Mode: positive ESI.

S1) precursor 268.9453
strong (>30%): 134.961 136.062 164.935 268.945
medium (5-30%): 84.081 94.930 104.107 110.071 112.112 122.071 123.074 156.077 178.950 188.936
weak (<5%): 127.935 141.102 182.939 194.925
Reads as inorganic or metal-containing ion. Confidence 0.80. RT 17 s.

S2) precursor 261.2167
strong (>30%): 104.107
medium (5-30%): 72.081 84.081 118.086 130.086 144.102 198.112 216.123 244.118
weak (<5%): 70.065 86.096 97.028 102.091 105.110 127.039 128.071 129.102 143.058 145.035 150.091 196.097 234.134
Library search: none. Candidate ion formulas, none certain: C13H29N2O3+, score 0.18. Fragments with one fitting formula: 144.102 C7H14NO2+, 130.086 C6H12NO2+, 118.086 C5H12NO2+, 104.107 C5H14NO+, 84.081 C5H10N+, 72.081 C4H10N+. Often a marker: 104.107 (choline); isomers are possible. RT 19 s.

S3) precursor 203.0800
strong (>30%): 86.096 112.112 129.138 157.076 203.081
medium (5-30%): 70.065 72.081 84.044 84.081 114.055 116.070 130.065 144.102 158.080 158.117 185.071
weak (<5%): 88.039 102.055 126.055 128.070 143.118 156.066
Ion formula C11H11N2O2+; adduct and structure open. RT 25 s.

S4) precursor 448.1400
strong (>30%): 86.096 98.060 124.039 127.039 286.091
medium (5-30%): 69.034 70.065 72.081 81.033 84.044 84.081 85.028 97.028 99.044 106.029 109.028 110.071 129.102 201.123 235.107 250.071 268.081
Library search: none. No formula scored well. Fragments with one fitting formula: 129.102 C6H13N2O+, 127.039 C6H7O3+, 124.039 C6H6NO2+, 110.071 C5H8N3+, 109.028 C6H5O2+, 99.044 C5H7O2+, 98.060 C5H8NO+, 97.028 C5H5O2+, 86.096 C5H12N+, 85.028 C4H5O2+, 84.081 C5H10N+, 84.044 C4H6NO+, 81.033 C5H5O+, 72.081 C4H10N+, 70.065 C4H8N+, 69.034 C4H5O+. Often a marker: 86.096 (leucine or isoleucine immonium), 84.081 (lysine or pipecolate immonium); isomers are possible. RT 30 s.

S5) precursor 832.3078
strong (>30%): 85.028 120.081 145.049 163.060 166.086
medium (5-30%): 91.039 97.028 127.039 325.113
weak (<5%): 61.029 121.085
Ion formula probably C33H54NO23+. Confidence 0.59. RT 31 s.
Assigned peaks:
- m/z 325.113 C12H21O10+
- m/z 166.086 C9H12NO2+
- m/z 163.060 C6H11O5+
- m/z 145.049 C6H9O4+
- m/z 127.039 C6H7O3+
- m/z 120.081 C8H10N+
- m/z 97.028 C5H5O2+
- m/z 91.039 C3H7O3+
- m/z 85.028 C4H5O2+
- m/z 61.029 C2H5O2+

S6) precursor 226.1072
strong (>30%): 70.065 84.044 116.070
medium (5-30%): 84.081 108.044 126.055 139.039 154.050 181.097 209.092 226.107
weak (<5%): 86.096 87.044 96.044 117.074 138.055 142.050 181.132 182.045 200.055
Ion C11H16NO4+, likely [M+H]+ of C11H15NO4; structure open. Confidence 0.75. RT 32 s.
Assigned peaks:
- m/z 226.107 precursor
- m/z 182.045 C8H8NO4+ loss of C3H8
- m/z 154.050 C7H8NO3+ loss of C4H8O
- m/z 139.039 C7H7O3+ loss of C4H9NO
- m/z 126.055 C6H8NO2+
- m/z 116.070 C5H10NO2+
- m/z 108.044 C6H6NO+
- m/z 86.096 C5H12N+
- m/z 84.081 C5H10N+
- m/z 84.044 C4H6NO+
- m/z 70.065 C4H8N+

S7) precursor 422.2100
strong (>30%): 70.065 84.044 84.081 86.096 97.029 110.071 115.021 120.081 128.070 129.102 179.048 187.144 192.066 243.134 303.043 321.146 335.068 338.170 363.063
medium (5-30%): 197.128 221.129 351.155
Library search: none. No formula scored well. Fragments with one fitting formula: 128.070 C6H10NO2+, 120.081 C8H10N+, 110.071 C5H8N3+, 97.029 C5H5O2+, 86.096 C5H12N+, 84.081 C5H10N+, 84.044 C4H6NO+, 70.065 C4H8N+. Often a marker: 120.081 (phenylalanine immonium), 110.071 (histidine immonium), 86.096 (leucine or isoleucine immonium); isomers are possible. RT 33 s.

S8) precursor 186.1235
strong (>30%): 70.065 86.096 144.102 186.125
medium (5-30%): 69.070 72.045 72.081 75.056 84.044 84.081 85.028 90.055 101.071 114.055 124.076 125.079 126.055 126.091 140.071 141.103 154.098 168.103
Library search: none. Candidate ion formulas, none certain: C8H16N3O2+, score 0.90. If right, neutral C8H15N3O2, [M+H]+. If C8H16N3O2+: peaks explained: 154.098 C7H12N3O+, 144.102 C7H14NO2+, 141.103 C7H13N2O+, 140.071 C7H10NO2+, 126.091 C7H12NO+, 126.055 C6H8NO2+, 124.076 C7H10NO+, 114.055 C5H8NO2+, 101.071 C4H9N2O+, 90.055 C3H8NO2+, 86.096 C5H12N+, 85.028 C4H5O2+, 84.081 C5H10N+, 84.044 C4H6NO+, 75.056 C2H7N2O+, 72.081 C4H10N+, 72.045 C3H6NO+, 70.065 C4H8N+, 69.070 C5H9+. Precursor loses CH4O to 154.098, CH3NO to 141.103. RT 37 s.

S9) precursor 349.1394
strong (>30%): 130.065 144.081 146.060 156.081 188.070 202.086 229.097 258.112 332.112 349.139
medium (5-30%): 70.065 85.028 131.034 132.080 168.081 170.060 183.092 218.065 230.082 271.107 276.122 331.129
Ion C17H21N2O6+, likely [M+H]+ of C17H20N2O6; structure open. Confidence 0.84. RT 44 s.
Assigned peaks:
- m/z 349.139 precursor
- m/z 332.112 C17H18NO6+ loss of NH3
- m/z 331.129 C17H19N2O5+ loss of H2O
- m/z 276.122 C15H18NO4+ loss of C2H3NO2
- m/z 271.107 C15H15N2O3+ loss of C2H6O3
- m/z 258.112 C15H16NO3+ loss of C2H5NO3
- m/z 230.082 C13H12NO3+
- m/z 229.097 C13H13N2O2+
- m/z 218.065 C8H12NO6+
- m/z 202.086 C12H12NO2+
- m/z 188.070 C11H10NO2+
- m/z 183.092 C12H11N2+
- m/z 170.060 C11H8NO+
- m/z 168.081 C12H10N+
- m/z 156.081 C11H10N+
- m/z 146.060 C9H8NO+
- m/z 144.081 C10H10N+
- m/z 132.080 C9H10N+
- m/z 131.034 C5H7O4+
- m/z 130.065 C9H8N+
- m/z 85.028 C4H5O2+
- m/z 70.065 C4H8N+

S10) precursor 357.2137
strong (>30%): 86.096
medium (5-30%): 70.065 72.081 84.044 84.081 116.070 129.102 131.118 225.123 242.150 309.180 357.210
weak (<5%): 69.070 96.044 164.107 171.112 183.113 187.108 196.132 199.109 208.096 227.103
[M+H]+ of C16H28N4O5; a weak lead is Ile-Gln-Pro, CCC(C)C(N)C(=O)NC(CCC(N)=O)C(=O)N1CCCC1C(=O)O or something close to it. Likely class: Carboxylic acids and derivatives. Confidence 0.51. RT 45 s.
Assigned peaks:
- m/z 357.210 precursor
- m/z 242.150 C11H20N3O3+
- m/z 225.123 C11H17N2O3+
- m/z 131.118 C6H15N2O+
- m/z 129.102 C6H13N2O+
- m/z 116.070 C5H10NO2+
- m/z 86.096 C5H12N+
- m/z 84.081 C5H10N+
- m/z 84.044 C4H6NO+
- m/z 72.081 C4H10N+
- m/z 70.065 C4H8N+

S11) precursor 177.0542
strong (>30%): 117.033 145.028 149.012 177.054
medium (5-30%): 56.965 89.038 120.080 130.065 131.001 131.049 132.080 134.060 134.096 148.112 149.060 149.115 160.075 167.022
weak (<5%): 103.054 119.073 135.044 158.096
Ion C10H9O3+, likely [M+H]+ of C10H8O3; structure open. Confidence 0.90. RT 45 s.
Assigned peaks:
- m/z 177.054 precursor
- m/z 149.060 C9H9O2+ loss of CO
- m/z 145.028 C9H5O2+ loss of CH4O
- m/z 135.044 C8H7O2+ loss of C2H2O
- m/z 131.049 C9H7O+ loss of CH2O2
- m/z 117.033 C8H5O+ loss of C2H4O2
- m/z 103.054 C8H7+ loss of C2H2O3
- m/z 89.038 C7H5+ loss of C3H4O3

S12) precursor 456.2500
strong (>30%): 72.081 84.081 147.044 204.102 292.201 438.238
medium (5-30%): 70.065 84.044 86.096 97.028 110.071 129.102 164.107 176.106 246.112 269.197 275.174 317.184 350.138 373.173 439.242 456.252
Ion C25H34N3O5+, likely [M+H]+ of C25H33N3O5; structure open. Confidence 0.87. RT 53 s.
Assigned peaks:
- m/z 456.252 precursor
- m/z 438.238 C25H32N3O4+ loss of H2O
- m/z 275.174 C16H23N2O2+
- m/z 246.112 C14H16NO3+
- m/z 204.102 C12H14NO2+
- m/z 176.106 C11H14NO+
- m/z 164.107 C10H14NO+
- m/z 147.044 C9H7O2+
- m/z 129.102 C6H13N2O+
- m/z 110.071 C5H8N3+
- m/z 97.028 C5H5O2+
- m/z 86.096 C5H12N+
- m/z 84.081 C5H10N+
- m/z 84.044 C4H6NO+
- m/z 72.081 C4H10N+
- m/z 70.065 C4H8N+

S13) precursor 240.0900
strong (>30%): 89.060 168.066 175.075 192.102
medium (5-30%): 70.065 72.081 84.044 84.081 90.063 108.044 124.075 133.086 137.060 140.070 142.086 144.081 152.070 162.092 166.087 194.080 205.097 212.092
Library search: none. No formula scored well. Fragments with one fitting formula: 144.081 C10H10N+, 133.086 C6H13O3+, 124.075 C7H10NO+, 108.044 C6H6NO+, 89.060 C4H9O2+, 84.081 C5H10N+, 84.044 C4H6NO+, 72.081 C4H10N+, 70.065 C4H8N+. Often a marker: 133.086 (polyethylene glycol unit), 89.060 (polyethylene glycol unit), 84.081 (lysine or pipecolate immonium); isomers are possible. RT 57 s.

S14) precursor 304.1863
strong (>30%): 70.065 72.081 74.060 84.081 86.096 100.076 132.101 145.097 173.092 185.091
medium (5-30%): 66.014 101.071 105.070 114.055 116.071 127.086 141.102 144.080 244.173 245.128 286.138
Ion formula probably C13H26N3O5+. Confidence 0.55. RT 62 s.
Assigned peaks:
- m/z 185.091 C8H13N2O3+
- m/z 173.092 C7H13N2O3+
- m/z 145.097 C6H13N2O2+
- m/z 144.080 C10H10N+
- m/z 141.102 C7H13N2O+
- m/z 132.101 C6H14NO2+
- m/z 127.086 C6H11N2O+
- m/z 116.071 C5H10NO2+
- m/z 114.055 C5H8NO2+
- m/z 105.070 C8H9+
- m/z 101.071 C4H9N2O+
- m/z 100.076 C5H10NO+
- m/z 86.096 C5H12N+
- m/z 84.081 C5H10N+
- m/z 74.060 C3H8NO+
- m/z 72.081 C4H10N+
- m/z 70.065 C4H8N+
Candidates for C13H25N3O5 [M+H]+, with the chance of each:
- Thr-Ala-Leu, CC(C)CC(NC(=O)C(C)NC(=O)C(N)C(C)O)C(=O)O (13%)
- Thr-Ala-Ile, CCC(C)C(NC(=O)C(C)NC(=O)C(N)C(C)O)C(=O)O (5%)
- Ala-Thr-Ile, CCC(C)C(NC(=O)C(NC(=O)C(C)N)C(C)O)C(=O)O (4%)
- Ala-Thr-Leu, CC(C)CC(NC(=O)C(NC(=O)C(C)N)C(C)O)C(=O)O (4%)
- none of these (74%)

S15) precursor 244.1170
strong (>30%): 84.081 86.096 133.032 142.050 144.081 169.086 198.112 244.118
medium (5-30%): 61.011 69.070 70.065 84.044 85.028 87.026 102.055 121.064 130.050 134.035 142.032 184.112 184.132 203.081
Ion formula probably C11H18NO5+. Confidence 0.67. RT 63 s.
Assigned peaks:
- m/z 244.118 precursor
- m/z 198.112 C10H16NO3+ loss of CH2O2
- m/z 169.086 C9H13O3+ loss of C2H5NO2
- m/z 144.081 C10H10N+
- m/z 142.050 C6H8NO3+
- m/z 130.050 C5H8NO3+
- m/z 121.064 C8H9O+
- m/z 102.055 C4H8NO2+
- m/z 86.096 C5H12N+
- m/z 85.028 C4H5O2+
- m/z 84.081 C5H10N+
- m/z 84.044 C4H6NO+
- m/z 70.065 C4H8N+
- m/z 69.070 C5H9+

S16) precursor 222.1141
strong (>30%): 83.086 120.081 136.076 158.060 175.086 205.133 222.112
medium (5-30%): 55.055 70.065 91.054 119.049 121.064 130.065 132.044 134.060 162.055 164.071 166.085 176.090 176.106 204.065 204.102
Ion C12H16NO3+, likely [M+H]+ of C12H15NO3; structure open. Confidence 0.82. RT 63 s.
Assigned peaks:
- m/z 222.112 precursor
- m/z 204.102 C12H14NO2+ loss of H2O
- m/z 176.106 C11H14NO+ loss of CH2O2
- m/z 166.085 C9H12NO2+ loss of C3H4O
- m/z 164.071 C9H10NO2+ loss of C3H6O
- m/z 162.055 C9H8NO2+ loss of C3H8O
- m/z 158.060 C10H8NO+ loss of C2H8O2
- m/z 136.076 C8H10NO+ loss of C4H6O2
- m/z 134.060 C8H8NO+ loss of C4H8O2
- m/z 132.044 C8H6NO+ loss of C4H10O2
- m/z 130.065 C9H8N+ loss of C3H8O3
- m/z 121.064 C8H9O+
- m/z 120.081 C8H10N+
- m/z 119.049 C8H7O+
- m/z 91.054 C7H7+
- m/z 83.086 C6H11+
- m/z 70.065 C4H8N+
- m/z 55.055 C4H7+

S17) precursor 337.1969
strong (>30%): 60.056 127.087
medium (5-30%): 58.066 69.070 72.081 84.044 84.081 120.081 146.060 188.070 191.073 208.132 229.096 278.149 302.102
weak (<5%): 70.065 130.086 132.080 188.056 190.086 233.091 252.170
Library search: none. No formula scored well. Fragments with one fitting formula: 127.087 C6H11N2O+, 120.081 C8H10N+, 84.081 C5H10N+, 84.044 C4H6NO+, 72.081 C4H10N+, 69.070 C5H9+, 58.066 C3H8N+. Often a marker: 84.081 (lysine or pipecolate immonium); isomers are possible. RT 63 s.

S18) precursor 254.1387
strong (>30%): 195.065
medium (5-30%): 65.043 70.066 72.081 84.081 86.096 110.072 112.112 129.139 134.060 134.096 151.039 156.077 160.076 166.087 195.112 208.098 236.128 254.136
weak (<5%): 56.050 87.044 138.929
Ion C13H20NO4+, likely [M+H]+ of C13H19NO4; structure open. This scan alone may not settle the call. Confidence 0.78. RT 64 s.
Assigned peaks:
- m/z 254.136 precursor
- m/z 236.128 C13H18NO3+ loss of H2O
- m/z 208.098 C11H14NO3+ loss of C2H6O
- m/z 195.065 C10H11O4+ loss of C3H9N
- m/z 166.087 C9H12NO2+ loss of C4H8O2
- m/z 160.076 C10H10NO+ loss of C3H10O3
- m/z 151.039 C8H7O3+
- m/z 134.096 C9H12N+
- m/z 134.060 C8H8NO+
- m/z 112.112 C7H14N+
- m/z 87.044 C4H7O2+
- m/z 86.096 C5H12N+
- m/z 84.081 C5H10N+
- m/z 72.081 C4H10N+
- m/z 70.066 C4H8N+
- m/z 56.050 C3H6N+

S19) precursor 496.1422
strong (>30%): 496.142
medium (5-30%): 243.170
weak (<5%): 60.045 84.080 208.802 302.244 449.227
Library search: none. No formula scored well. Fragments with one fitting formula: 84.080 C5H10N+, 60.045 C2H6NO+. Often a marker: 84.080 (lysine or pipecolate immonium); isomers are possible. RT 66 s.

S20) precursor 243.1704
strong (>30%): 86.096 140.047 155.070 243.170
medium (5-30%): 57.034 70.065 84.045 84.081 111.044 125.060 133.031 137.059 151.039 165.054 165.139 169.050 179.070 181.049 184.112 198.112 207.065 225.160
Ion formula probably C12H23N2O3+. Confidence 0.66. RT 67 s.
Assigned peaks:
- m/z 243.170 precursor
- m/z 225.160 C12H21N2O2+ loss of H2O
- m/z 198.112 C10H16NO3+ loss of C2H7N
- m/z 165.139 C10H17N2+ loss of C2H6O3
- m/z 155.070 C8H11O3+ loss of C4H12N2
- m/z 140.047 C7H8O3+•
- m/z 125.060 C7H9O2+
- m/z 111.044 C6H7O2+
- m/z 86.096 C5H12N+
- m/z 84.081 C5H10N+
- m/z 84.045 C4H6NO+
- m/z 70.065 C4H8N+
- m/z 57.034 C3H5O+

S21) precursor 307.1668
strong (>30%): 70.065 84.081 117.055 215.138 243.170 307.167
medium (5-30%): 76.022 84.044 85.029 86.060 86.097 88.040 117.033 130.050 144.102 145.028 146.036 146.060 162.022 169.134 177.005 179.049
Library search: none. No formula scored well. Fragments with one fitting formula: 169.134 C9H17N2O+, 144.102 C7H14NO2+, 130.050 C5H8NO3+, 117.055 C5H9O3+, 88.040 C3H6NO2+, 86.097 C5H12N+, 86.060 C4H8NO+, 85.029 C4H5O2+, 84.081 C5H10N+, 84.044 C4H6NO+, 70.065 C4H8N+. Often a marker: 86.097 (leucine or isoleucine immonium), 84.081 (lysine or pipecolate immonium), 84.044 (glutamate or glutamine fragment); isomers are possible. RT 67 s.

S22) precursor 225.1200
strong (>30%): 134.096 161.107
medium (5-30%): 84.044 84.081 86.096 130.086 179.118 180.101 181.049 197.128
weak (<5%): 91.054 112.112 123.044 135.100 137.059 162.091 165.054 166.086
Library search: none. No formula scored well. Fragments with one fitting formula: 130.086 C6H12NO2+, 86.096 C5H12N+, 84.081 C5H10N+, 84.044 C4H6NO+. Often a marker: 84.081 (lysine or pipecolate immonium); isomers are possible. RT 70 s.

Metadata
Source given for the study: C57BL/6N
Instrument: Q Exactive
Study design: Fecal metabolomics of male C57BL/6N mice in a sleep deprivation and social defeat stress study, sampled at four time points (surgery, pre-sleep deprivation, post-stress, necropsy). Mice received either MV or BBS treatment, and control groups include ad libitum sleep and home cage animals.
Latitude and longitude as deposited: 42.06 N, 87.67 W
Time: surgery
Extract: methanol-water (1:1)
Method: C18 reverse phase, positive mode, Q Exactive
Material: control food
Project: ONR Primary - Stool
Tags: sleep, GNPS, ONR, Stool, Metabolomics
